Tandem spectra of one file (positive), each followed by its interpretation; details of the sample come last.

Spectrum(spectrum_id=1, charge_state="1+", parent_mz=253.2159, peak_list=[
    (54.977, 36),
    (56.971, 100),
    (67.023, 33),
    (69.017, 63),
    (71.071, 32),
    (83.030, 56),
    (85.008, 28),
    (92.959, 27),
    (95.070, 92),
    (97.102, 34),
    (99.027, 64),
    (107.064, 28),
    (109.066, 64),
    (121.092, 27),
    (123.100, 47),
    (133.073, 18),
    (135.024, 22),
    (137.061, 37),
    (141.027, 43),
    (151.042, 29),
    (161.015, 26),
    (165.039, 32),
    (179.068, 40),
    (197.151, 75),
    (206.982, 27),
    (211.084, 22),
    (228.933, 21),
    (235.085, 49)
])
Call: Formula: undetermined. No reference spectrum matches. Retention time: 13.2 min.

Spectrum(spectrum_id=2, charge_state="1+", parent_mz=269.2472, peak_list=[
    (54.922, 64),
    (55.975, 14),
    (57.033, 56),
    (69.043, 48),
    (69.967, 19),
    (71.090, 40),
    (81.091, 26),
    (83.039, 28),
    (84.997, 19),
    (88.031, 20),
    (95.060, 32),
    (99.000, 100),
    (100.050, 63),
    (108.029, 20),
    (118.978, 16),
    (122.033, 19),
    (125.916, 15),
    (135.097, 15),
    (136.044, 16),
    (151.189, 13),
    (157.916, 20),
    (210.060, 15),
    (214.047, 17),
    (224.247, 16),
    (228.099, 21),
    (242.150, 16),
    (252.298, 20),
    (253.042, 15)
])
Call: Formula: undetermined. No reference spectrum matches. Retention time: 13.2 min.

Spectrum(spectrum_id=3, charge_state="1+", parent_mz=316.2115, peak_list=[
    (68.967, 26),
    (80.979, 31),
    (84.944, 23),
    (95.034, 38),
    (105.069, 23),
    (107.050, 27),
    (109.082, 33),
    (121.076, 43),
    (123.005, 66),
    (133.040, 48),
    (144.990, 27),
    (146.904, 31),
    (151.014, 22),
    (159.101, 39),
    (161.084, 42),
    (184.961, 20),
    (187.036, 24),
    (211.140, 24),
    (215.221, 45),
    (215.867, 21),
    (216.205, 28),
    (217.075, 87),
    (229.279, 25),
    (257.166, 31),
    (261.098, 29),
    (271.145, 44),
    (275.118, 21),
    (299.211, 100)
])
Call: Ion formula C16H30NO5+; adduct and structure open. A better scan would help confirm this. Much of the strong signal is not assigned to this ion. Retention time: 13.2 min.

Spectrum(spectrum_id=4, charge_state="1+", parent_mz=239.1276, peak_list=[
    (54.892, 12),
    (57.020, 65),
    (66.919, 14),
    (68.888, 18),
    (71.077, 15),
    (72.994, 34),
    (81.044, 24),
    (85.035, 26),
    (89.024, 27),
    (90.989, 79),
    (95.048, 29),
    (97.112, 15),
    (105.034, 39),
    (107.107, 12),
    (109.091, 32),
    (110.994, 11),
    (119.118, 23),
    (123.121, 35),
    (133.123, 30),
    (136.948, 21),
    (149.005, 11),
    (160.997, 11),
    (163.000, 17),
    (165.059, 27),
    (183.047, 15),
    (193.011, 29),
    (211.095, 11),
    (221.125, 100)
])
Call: Losses from the precursor: C2H4 to 211.095. Ion formula probably C13H19O4+. This ion alone may not settle the call. Much of the strong signal is not assigned to this ion. Retention time: 13.2 min.

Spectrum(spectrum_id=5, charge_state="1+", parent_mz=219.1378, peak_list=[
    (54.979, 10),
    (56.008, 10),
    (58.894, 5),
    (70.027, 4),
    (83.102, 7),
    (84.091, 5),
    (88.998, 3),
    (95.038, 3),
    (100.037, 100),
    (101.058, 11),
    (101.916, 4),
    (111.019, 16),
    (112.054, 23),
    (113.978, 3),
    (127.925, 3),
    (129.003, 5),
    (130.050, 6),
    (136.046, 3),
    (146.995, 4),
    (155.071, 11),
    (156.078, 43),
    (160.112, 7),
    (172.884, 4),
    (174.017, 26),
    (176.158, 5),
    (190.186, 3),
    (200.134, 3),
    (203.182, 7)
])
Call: Formula: undetermined. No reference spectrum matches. Retention time: 13.2 min.

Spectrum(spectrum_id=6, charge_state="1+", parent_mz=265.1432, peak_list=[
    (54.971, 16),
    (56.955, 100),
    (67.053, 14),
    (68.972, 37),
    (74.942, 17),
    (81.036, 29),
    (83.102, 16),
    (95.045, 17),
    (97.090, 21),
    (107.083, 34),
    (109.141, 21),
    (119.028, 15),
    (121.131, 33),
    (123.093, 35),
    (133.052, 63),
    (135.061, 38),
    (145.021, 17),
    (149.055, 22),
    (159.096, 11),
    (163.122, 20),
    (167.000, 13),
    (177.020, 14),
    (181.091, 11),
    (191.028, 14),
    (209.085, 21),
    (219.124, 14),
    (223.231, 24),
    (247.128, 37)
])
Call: Ion formula probably C15H21O4+. Much of the strong signal is not assigned to this ion. Retention time: 13.2 min.

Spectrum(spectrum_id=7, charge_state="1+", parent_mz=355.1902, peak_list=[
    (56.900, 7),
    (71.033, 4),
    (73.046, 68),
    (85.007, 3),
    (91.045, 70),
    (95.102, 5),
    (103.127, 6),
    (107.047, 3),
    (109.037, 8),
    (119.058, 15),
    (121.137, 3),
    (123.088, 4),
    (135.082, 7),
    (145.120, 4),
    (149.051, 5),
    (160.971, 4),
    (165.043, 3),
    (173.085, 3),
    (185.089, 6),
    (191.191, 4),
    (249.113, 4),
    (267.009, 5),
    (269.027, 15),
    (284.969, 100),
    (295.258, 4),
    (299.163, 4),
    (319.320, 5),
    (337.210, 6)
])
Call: Likely siloxane background ion. A better scan would help confirm this. Retention time: 13.2 min.

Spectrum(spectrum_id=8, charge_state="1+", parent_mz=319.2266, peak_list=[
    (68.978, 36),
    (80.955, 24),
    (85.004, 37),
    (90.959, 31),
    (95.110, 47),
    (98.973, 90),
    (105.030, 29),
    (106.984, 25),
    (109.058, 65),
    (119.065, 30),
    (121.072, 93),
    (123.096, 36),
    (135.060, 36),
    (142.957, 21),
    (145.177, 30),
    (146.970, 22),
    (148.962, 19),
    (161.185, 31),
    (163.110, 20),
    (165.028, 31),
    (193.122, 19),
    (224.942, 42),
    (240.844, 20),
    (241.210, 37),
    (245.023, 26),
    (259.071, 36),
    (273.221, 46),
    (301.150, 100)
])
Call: Losses from the precursor: CH2O2 to 273.221. Ion formula probably C20H31O3+. Retention time: 13.2 min.

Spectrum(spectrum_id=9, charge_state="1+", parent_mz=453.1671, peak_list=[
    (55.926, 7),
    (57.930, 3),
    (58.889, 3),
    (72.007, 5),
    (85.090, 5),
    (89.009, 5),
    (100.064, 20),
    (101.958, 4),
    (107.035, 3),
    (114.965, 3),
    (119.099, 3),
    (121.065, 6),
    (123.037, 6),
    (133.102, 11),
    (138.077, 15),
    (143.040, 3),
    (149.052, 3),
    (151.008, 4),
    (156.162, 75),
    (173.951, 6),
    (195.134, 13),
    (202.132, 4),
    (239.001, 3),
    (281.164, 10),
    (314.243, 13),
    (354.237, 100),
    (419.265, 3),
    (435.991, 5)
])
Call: Formula: undetermined. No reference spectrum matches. Retention time: 13.2 min.

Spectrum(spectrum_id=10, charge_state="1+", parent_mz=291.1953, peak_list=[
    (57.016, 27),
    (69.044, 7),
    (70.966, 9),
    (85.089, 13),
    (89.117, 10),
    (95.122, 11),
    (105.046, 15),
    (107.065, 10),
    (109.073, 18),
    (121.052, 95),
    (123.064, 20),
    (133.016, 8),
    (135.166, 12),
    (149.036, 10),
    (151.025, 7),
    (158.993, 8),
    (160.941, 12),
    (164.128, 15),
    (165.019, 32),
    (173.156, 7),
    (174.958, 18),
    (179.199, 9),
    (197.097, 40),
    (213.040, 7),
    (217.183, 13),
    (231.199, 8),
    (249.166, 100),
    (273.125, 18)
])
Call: Formula: undetermined. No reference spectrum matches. Retention time: 13.2 min.

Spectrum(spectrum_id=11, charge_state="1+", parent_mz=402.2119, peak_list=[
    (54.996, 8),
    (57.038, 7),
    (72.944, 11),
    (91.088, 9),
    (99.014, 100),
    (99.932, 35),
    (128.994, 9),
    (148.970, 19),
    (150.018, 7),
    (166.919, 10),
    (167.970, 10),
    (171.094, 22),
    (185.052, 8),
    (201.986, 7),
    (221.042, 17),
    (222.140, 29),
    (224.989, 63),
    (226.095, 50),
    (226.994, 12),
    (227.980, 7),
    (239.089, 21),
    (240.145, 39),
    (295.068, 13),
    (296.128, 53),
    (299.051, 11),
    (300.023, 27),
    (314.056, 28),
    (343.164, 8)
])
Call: Ion formula probably C19H32NO8+. A better scan would help confirm this. Much of the strong signal is not assigned to this ion. Retention time: 13.2 min.

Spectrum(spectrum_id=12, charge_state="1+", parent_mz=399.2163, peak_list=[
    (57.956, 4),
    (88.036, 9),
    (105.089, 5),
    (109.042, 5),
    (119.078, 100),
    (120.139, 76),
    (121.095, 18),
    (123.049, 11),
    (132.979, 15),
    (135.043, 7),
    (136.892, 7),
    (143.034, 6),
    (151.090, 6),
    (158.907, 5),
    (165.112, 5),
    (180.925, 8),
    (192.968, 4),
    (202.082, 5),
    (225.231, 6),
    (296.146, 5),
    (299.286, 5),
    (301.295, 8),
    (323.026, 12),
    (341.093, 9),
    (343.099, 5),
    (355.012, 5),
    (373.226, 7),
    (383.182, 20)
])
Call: Ion formula probably C24H31O5+. Much of the strong signal is not assigned to this ion. Retention time: 13.2 min.

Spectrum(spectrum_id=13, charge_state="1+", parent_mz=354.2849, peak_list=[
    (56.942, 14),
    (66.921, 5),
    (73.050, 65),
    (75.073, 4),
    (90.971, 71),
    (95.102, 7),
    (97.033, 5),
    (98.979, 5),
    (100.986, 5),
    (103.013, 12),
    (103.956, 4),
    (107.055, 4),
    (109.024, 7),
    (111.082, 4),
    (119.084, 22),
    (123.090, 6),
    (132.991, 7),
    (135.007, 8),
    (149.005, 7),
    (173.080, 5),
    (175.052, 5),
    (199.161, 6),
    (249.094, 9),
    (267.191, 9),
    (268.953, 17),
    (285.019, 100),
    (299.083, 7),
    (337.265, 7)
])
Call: Ion formula C17H40NO6+; adduct and structure open. A better scan would help confirm this. Much of the strong signal is not assigned to this ion. Retention time: 13.2 min.

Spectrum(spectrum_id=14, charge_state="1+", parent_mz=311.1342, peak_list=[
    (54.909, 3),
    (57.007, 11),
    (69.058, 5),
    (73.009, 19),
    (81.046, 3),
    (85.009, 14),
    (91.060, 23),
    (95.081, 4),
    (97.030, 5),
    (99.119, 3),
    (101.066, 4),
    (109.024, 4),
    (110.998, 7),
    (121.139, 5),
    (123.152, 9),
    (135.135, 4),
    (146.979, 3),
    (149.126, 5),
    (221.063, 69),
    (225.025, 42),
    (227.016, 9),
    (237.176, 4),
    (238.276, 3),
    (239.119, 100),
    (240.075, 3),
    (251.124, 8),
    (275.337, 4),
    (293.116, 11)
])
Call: Likely siloxane background ion. A better scan would help confirm this. Retention time: 13.2 min.

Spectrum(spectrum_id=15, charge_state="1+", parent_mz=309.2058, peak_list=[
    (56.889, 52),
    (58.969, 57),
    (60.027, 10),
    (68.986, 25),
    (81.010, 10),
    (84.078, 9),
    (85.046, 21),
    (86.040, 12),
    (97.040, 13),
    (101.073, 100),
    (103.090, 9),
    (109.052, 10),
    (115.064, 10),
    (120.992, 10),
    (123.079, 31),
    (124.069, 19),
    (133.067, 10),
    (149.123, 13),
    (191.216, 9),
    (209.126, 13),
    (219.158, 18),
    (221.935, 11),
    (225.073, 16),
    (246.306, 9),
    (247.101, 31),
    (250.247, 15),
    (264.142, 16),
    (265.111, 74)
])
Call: Ion formula C18H29O4+; adduct and structure open. A better scan would help confirm this. Much of the strong signal is not assigned to this ion. Retention time: 13.2 min.

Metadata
Organism: Homo sapiens
MS platform: Orbitrap Eclipse
Sample: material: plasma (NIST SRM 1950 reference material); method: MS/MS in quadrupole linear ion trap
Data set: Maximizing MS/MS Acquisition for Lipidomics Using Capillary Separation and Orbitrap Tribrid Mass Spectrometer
